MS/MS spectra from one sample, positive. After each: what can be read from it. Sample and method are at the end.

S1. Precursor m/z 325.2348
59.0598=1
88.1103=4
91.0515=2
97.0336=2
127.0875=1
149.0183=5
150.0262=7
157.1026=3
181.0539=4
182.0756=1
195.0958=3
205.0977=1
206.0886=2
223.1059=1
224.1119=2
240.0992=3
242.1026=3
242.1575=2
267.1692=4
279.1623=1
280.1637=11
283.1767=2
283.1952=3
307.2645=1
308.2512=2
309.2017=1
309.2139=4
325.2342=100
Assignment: The ion is C17H34NaO4+. Another ion of the same compound would help confirm this. Observed at 107 s.

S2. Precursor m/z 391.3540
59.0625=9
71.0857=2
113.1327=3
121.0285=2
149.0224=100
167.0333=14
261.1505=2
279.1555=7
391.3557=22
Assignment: The ion is C21H47N2O4+. Another ion of the same compound would help confirm this. Observed at 139 s.

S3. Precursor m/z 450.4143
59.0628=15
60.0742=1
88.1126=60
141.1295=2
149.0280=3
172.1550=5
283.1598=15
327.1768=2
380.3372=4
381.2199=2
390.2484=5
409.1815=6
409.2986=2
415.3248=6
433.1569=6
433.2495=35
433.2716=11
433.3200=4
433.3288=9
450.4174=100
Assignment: By mass alone: 172.1550 C7H18N5+, 88.1126 C5H14N+. Observed at 106 s.

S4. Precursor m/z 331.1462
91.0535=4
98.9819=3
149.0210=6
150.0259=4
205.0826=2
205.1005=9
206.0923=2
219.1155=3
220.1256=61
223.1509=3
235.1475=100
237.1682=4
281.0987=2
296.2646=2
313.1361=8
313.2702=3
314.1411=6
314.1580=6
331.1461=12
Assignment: Formula candidates: C19H24O3P+, score 0.41. Observed at 113 s.

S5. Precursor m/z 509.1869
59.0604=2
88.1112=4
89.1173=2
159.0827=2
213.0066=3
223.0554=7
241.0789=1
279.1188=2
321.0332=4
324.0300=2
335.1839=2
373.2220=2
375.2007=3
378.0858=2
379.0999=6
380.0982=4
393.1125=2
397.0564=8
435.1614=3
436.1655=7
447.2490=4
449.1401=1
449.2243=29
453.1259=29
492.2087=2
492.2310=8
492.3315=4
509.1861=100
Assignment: Mass differences fit C4H8 to 453.1259. By mass alone: 88.1112 C5H14N+, 59.0604 C2H7N2+. Observed at 126 s.

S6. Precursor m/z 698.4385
146.9794=1
184.0694=1
493.3843=1 C28H54NaO5+
515.3710=18
638.4719=1
639.3602=17 C32H57NaO9P+ (C3H9N lost)
698.4368=100 C35H66NNaO9P+ (precursor)
Assignment: Tentative composition C35H66NNaO9P+. Observed at 140 s.

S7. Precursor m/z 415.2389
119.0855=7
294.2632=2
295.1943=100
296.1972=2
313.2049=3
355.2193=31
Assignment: Mass differences fit C2H4O2 to 355.2193. By mass alone: 119.0855 C9H11+. Observed at 139 s.

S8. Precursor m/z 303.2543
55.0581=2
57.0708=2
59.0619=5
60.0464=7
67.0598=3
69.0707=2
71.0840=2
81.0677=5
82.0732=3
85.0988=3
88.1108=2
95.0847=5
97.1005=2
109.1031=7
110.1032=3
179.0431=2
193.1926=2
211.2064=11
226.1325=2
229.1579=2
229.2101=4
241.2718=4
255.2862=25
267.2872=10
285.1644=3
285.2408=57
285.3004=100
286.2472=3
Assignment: Tentative composition C17H35O4+. This scan alone may not settle the call. Observed at 107 s.

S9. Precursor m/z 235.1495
57.0707=6 C4H9+
57.0783=3
95.0481=4
123.0421=3
179.1082=43
190.0806=8
203.0883=2
205.0985=26
217.1940=7
218.1140=2
219.1178=10 C17H15+ (CH4 lost)
219.1366=2
220.1239=100 C17H16+•
Assignment: Tentative composition C18H19+. May be an in-source fragment. Estimated probability 0.74. Observed at 112 s.

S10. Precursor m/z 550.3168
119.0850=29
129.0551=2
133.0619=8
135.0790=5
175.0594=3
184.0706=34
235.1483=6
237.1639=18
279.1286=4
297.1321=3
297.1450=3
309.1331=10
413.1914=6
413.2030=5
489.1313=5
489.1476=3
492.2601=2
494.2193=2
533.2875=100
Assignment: Mass differences fit NH3 to 533.2875. By mass alone: 119.0850 C9H11+. Observed at 104 s.

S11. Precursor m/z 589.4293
59.0624=11
311.2548=12 C17H36NaO3+
531.2651=1
587.4413=1
589.4267=100 C30H62NaO9+ (precursor)
Assignment: [M+Na]+ of C30H62O9; a weak lead is CCCCCCCCCCCCCCOCCOCCOCCOCCOCCOCCOCCOCCO or something close to it. Class: Organooxygen compounds. Another ion of the same compound would help confirm this. Estimated probability 0.63. Observed at 142 s.

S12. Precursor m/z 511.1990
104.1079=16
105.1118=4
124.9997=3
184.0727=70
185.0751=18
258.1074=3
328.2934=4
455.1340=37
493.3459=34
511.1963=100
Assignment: Mass differences fit C4H8 to 455.1340. By mass alone: 104.1079 C5H14NO+. Observed at 126 s.

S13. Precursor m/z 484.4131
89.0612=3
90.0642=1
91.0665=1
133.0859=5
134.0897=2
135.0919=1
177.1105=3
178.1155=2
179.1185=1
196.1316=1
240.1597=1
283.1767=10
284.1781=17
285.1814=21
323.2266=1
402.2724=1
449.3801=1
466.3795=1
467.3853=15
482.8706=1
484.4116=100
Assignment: Tentative composition C25H56NO7+. What was isolated is the M+2 isotope of that ion. Observed at 124 s.

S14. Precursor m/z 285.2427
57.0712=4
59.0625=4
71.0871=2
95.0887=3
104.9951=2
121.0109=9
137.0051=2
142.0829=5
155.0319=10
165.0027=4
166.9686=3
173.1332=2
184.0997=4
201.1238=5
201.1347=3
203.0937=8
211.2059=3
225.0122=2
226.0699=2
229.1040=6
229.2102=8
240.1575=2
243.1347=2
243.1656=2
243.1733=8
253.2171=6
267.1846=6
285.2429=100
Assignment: Tentative composition C17H33O3+. Observed at 105 s.

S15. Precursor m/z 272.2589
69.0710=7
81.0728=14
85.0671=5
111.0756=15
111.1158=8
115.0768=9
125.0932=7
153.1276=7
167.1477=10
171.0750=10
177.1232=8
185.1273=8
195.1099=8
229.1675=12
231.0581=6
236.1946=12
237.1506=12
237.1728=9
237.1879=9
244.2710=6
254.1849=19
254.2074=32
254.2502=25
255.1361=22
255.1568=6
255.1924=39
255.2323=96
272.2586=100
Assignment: The ion is C16H34NO2+. Observed at 100 s.

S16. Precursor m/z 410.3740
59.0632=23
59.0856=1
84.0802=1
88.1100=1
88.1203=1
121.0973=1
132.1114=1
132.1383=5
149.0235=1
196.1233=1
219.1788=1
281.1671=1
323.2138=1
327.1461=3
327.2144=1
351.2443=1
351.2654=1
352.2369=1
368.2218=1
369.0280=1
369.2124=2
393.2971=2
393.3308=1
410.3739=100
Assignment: By mass alone: 132.1383 C7H18NO+, 59.0856 C4H11+. Observed at 123 s.

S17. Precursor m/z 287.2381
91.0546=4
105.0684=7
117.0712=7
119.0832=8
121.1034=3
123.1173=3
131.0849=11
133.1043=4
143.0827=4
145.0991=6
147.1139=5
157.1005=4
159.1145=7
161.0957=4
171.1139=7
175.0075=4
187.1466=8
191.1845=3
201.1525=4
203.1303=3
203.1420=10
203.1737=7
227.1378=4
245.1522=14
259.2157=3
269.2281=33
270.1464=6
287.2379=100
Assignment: The ion is C20H31O+. Observed at 128 s.

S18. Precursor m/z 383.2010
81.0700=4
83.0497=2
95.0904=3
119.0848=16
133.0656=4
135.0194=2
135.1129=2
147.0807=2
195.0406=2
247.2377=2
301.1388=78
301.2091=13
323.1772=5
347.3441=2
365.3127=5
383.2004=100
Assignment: Formula candidates: C17H36O5PS+, score 0.10. Observed at 141 s.

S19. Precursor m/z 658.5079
89.0595=1 C4H9O2+
133.0807=1
177.1066=1
177.1163=1
221.1366=1
227.2359=1 C15H31O+
265.1666=1
282.2755=1
300.2922=1
315.2930=2 C22H37N+•
415.2480=2
459.2838=2
507.3824=1
517.3796=1
518.3190=1
546.3296=1
560.2900=1
598.2492=2
598.2881=2
598.3206=2
599.2885=1
620.3036=1
640.3417=1
641.2731=1
641.2961=2
641.4839=14 C33H69O11+ (NH3 lost)
641.5314=1
658.5082=100 C33H72NO11+ (precursor)
Assignment: Tentative composition C33H72NO11+. The call may need more than this one scan. Estimated probability 0.73. Observed at 99 s.

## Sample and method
Organism or sample type: Homo sapiens
Treatment: BSA-oleate
Genotype: PNPLA3 I148M variant overexpression
Dose: 200 µM oleate for 24 h
Medium: delipidated serum DMEM
Material: HuH-7_Lok liver cell line cells
Strain: HuH-7_Lok
Title: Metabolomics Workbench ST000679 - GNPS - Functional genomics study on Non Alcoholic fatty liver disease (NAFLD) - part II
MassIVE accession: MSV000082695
